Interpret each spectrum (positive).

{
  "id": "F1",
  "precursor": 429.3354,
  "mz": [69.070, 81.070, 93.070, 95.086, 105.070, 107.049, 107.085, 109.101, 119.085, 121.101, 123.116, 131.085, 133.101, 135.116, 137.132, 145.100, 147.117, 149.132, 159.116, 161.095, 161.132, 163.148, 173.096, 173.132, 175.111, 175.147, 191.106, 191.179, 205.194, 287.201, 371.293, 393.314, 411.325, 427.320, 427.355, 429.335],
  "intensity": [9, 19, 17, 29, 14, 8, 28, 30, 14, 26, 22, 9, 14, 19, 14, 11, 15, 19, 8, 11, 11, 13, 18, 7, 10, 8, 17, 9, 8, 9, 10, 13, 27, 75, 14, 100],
  "label": ["C5H9+", "C6H9+", "C7H9+", "C7H11+", "C8H9+", "C7H7O+", "C8H11+", "C8H13+", "C9H11+", "", "", "C10H11+", "C10H13+", "", "", "C11H13+", "C11H15+", "C11H17+", "C12H15+", "C11H13O+", "C12H17+", "C12H19+", "C12H13O+", "C13H17+", "C12H15O+", "C13H19+", "C12H15O2+", "C14H23+", "C15H25+", "C19H27O2+ loss of C9H18O", "C25H39O2+ loss of C3H6O", "C28H41O+ loss of 2 H2O", "C28H43O2+ loss of H2O", "", "", "C28H45O3+ (precursor)"]
}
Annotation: Ion C28H45O3+, likely [M+H]+ of C28H44O3; structure open. tR 16.1 min.

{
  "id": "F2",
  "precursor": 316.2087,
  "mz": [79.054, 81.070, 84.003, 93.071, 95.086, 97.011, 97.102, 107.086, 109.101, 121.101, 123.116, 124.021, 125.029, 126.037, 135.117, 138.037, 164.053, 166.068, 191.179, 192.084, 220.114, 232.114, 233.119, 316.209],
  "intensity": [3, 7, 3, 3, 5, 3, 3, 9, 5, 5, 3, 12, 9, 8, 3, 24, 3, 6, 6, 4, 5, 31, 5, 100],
  "label": ["C6H7+", "C6H9+", "", "C7H9+", "C7H11+", "C5H5S+", "C7H13+", "C8H11+", "C8H13+", "", "", "C6H6NS+ loss of C14H24", "", "C6H8NS+ loss of C14H22", "", "C7H8NS+ loss of C13H22", "C9H10NS+ loss of C11H20", "C9H12NS+ loss of C11H18", "C14H23+ loss of C6H7NS", "C11H14NS+ loss of C9H16", "C13H18NS+ loss of C7H12", "C14H18NS+ loss of C6H12", "", "C20H30NS+ (precursor)"]
}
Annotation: Tentative composition C20H30NS+. tR 15.9 min.

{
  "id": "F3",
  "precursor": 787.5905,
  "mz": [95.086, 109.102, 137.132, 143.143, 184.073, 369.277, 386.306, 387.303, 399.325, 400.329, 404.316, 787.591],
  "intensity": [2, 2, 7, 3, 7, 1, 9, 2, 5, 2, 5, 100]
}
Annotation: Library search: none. Formula: undetermined. Low-mass fragments fit 109.102 C8H13+, 95.086 C7H11+. tR 15.6 min.

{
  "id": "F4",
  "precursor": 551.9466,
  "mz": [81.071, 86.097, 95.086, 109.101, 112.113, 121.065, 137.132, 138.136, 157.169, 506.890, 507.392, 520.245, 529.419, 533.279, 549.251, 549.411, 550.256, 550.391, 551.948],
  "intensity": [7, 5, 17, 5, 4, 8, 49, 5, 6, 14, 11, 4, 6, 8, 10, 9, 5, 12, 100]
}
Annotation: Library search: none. Formula: undetermined. Precursor loses C2H7N to 506.890. Low-mass fragments fit 157.169 C9H21N2+, 112.113 C7H14N+, 109.101 C8H13+, 95.086 C7H11+, 86.097 C5H12N+, 81.071 C6H9+. tR 16.0 min.

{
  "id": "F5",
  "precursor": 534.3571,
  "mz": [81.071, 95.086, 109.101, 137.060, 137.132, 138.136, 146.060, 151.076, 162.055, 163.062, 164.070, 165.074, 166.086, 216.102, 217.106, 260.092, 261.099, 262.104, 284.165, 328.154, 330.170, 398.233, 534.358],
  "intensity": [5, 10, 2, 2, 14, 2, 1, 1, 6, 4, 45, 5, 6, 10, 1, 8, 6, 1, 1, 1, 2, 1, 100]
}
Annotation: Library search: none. Formula: undetermined. Low-mass fragments fit 95.086 C7H11+, 81.071 C6H9+. tR 15.8 min.

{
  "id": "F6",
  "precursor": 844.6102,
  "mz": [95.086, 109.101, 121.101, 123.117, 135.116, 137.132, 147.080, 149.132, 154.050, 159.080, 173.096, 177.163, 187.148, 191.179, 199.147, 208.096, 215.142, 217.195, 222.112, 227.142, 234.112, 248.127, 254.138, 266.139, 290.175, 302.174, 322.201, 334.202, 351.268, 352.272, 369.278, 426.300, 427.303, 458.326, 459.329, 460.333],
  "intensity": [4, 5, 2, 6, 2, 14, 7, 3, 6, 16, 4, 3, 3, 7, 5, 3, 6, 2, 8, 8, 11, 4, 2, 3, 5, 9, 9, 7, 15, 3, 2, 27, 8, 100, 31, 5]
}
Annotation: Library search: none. Formula: undetermined. tR 15.5 min.

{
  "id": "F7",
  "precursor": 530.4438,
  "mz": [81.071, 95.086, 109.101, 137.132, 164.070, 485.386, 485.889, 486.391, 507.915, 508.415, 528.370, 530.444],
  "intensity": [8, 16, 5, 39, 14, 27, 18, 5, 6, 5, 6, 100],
  "label": ["C6H9+", "C7H11+", "C8H13+", "", "C9H10NO2+", "C28H53O6+ loss of C2H7N", "", "", "", "", "", "C30H60NO6+ (precursor)"]
}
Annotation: Tentative composition C30H60NO6+. tR 16.1 min.

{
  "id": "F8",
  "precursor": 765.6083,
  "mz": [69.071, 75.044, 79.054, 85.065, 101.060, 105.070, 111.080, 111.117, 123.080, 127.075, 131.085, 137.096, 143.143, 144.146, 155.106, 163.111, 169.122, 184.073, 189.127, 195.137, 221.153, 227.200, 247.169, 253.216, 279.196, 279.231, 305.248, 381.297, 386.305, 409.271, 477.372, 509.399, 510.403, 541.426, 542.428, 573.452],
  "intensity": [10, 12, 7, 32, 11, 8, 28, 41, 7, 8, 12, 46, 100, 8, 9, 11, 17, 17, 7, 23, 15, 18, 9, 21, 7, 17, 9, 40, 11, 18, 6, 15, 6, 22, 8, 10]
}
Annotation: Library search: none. Formula: undetermined. Low-mass fragments fit 131.085 C10H11+, 111.117 C8H15+, 105.070 C8H9+, 79.054 C6H7+, 75.044 C3H7O2+, 69.071 C5H9+. tR 15.6 min.

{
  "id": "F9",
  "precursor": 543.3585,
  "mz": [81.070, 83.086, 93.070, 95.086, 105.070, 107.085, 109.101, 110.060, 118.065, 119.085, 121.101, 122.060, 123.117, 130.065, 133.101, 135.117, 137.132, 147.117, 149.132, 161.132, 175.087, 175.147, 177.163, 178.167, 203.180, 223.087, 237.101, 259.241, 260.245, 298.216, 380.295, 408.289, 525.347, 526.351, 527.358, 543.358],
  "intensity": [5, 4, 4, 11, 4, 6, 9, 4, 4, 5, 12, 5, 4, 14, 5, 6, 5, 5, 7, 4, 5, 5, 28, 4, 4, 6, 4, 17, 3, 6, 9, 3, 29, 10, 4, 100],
  "label": ["C6H9+", "C6H11+", "C7H9+", "C7H11+", "C8H9+", "C8H11+", "C8H13+", "C6H8NO+", "C8H8N+", "C9H11+", "", "C7H8NO+", "", "C9H8N+", "C10H13+", "", "", "C11H15+", "C11H17+", "C12H17+", "C10H11N2O+", "C13H19+", "C13H21+", "", "C15H23+", "C14H11N2O+", "C15H13N2O+", "C19H31+", "", "C20H28NO+", "C26H38NO+ loss of C9H9NO2", "C27H38NO2+ loss of C8H9NO", "C35H45N2O2+ loss of H2O", "", "", "C35H47N2O3+ (precursor)"]
}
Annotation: Ion C35H47N2O3+, likely [M+H]+ of C35H46N2O3; structure open. tR 16.0 min.

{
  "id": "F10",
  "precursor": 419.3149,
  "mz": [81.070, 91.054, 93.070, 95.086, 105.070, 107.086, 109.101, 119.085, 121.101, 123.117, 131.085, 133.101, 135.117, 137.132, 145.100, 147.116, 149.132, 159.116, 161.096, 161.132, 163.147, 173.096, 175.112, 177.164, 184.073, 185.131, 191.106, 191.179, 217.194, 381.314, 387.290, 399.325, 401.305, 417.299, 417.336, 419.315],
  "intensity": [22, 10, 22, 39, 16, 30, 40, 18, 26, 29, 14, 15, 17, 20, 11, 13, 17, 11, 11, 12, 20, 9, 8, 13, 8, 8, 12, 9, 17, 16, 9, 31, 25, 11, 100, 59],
  "label": ["C6H9+", "C7H7+", "C7H9+", "C7H11+", "C8H9+", "C8H11+", "C8H13+", "C9H11+", "", "", "C10H11+", "C10H13+", "", "", "C11H13+", "C11H15+", "C11H17+", "C12H15+", "C11H13O+", "C12H17+", "C12H19+", "C12H13O+", "C12H15O+", "C13H21+", "", "C14H17+", "C12H15O2+", "C14H23+", "C16H25+", "", "C25H39O3+ loss of CH4O", "", "C26H41O3+ loss of H2O", "", "", "C26H43O4+ (precursor)"]
}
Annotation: Tentative composition C26H43O4+. tR 16.0 min.

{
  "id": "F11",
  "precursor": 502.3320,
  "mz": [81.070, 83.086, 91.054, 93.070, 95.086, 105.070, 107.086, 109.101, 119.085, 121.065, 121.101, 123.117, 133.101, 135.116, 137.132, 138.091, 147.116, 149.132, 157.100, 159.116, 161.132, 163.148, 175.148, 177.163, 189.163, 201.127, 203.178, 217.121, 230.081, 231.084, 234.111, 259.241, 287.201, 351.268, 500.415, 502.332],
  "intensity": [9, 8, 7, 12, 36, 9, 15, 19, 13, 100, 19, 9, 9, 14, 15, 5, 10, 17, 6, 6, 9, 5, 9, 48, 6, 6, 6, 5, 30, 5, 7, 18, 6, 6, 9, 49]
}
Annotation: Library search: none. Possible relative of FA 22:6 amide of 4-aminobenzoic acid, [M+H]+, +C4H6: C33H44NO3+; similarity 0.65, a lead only. Tentative formulas, best first: C33H44NO3+ (score 0.33, explains 96%). Low-mass fragments fit 163.148 C12H19+, 149.132 C11H17+, 147.116 C11H15+, 133.101 C10H13+, 119.085 C9H11+, 109.101 C8H13+, 107.086 C8H11+, 105.070 C8H9+, 95.086 C7H11+, 93.070 C7H9+, 91.054 C7H7+, 83.086 C6H11+, 81.070 C6H9+. tR 15.9 min.

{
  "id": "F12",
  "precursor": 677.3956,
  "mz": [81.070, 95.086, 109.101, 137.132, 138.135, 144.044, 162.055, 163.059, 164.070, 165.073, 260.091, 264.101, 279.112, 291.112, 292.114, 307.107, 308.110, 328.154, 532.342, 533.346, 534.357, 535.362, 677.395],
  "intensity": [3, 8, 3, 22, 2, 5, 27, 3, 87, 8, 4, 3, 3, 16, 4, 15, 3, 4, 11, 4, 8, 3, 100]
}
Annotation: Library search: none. Formula: undetermined. Low-mass fragments fit 95.086 C7H11+. tR 15.7 min.

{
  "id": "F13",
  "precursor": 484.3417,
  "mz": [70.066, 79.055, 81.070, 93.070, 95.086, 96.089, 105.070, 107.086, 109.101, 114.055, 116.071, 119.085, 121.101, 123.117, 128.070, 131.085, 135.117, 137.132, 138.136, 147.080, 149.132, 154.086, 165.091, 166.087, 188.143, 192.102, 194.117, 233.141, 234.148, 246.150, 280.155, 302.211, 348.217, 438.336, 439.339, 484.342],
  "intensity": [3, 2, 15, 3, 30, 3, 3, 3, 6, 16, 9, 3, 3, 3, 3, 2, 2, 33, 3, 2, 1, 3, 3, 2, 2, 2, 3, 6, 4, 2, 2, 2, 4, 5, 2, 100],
  "label": ["C4H8N+", "C6H7+", "C6H9+", "C7H9+", "C7H11+", "", "C8H9+", "C8H11+", "C8H13+", "C5H8NO2+", "C5H10NO2+", "C9H11+", "", "", "C6H10NO2+", "C10H11+", "", "", "", "C10H11O+", "C11H17+", "C8H12NO2+", "C10H13O2+", "C9H12NO2+", "C13H18N+", "C11H14NO2+", "C11H16NO2+", "", "C14H20NO2+", "C15H20NO2+", "C15H22NO4+", "C19H28NO2+ loss of C11H18O2", "C20H30NO4+ loss of C10H16", "C29H44NO2+ loss of CH2O2", "", "C30H46NO4+ (precursor)"]
}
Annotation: Ion C30H46NO4+, likely [M+H]+ of C30H45NO4; structure open. Class: Prenol lipids. tR 15.7 min.

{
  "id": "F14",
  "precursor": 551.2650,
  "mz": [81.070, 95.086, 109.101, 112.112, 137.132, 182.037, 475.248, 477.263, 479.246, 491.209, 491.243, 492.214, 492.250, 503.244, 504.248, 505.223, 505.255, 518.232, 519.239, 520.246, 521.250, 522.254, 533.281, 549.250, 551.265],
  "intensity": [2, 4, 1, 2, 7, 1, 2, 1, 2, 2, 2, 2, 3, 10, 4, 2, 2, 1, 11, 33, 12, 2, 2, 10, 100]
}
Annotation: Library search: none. Tentative formulas, best first: C32H39O8+ (score 0.37, explains 90%). Precursor loses CH4O to 519.239. Low-mass fragments fit 112.112 C7H14N+, 95.086 C7H11+, 81.070 C6H9+. tR 15.8 min.

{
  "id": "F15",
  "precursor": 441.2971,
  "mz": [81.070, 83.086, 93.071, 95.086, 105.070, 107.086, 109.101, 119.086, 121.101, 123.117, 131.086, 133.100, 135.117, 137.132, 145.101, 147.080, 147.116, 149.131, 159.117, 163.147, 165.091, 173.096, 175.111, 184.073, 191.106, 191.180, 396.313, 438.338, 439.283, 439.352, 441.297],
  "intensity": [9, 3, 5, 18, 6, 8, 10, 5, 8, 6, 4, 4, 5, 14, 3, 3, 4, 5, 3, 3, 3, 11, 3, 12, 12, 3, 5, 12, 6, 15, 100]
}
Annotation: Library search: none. Formula: undetermined. Low-mass fragments fit 159.117 C12H15+, 145.101 C11H13+, 131.086 C10H11+, 119.086 C9H11+, 109.101 C8H13+, 107.086 C8H11+, 105.070 C8H9+, 95.086 C7H11+, 93.071 C7H9+, 83.086 C6H11+, 81.070 C6H9+. tR 16.0 min.

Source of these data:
Species: Tethya (sponge)
This injection: material: frozen sponge tissue; method: C18 reversed phase, positive ESI, Bruker ImpactII Qq-TOF; setting: Solomon Islands; extract: dichloromethane-methanol (1:1)
Dataset: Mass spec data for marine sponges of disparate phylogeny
